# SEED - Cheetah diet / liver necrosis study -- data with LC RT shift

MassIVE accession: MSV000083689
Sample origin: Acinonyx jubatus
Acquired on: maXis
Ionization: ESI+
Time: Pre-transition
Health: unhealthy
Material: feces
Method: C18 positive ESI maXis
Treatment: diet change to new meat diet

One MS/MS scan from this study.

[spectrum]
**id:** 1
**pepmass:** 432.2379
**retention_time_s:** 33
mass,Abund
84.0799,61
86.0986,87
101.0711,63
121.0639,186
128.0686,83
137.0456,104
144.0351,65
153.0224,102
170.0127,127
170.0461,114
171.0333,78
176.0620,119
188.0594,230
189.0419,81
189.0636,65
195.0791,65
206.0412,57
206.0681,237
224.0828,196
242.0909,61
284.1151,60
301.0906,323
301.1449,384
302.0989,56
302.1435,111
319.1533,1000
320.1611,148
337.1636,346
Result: Low-mass fragments fit 101.0711 C4H9N2O+, 84.0799 C5H10N+.
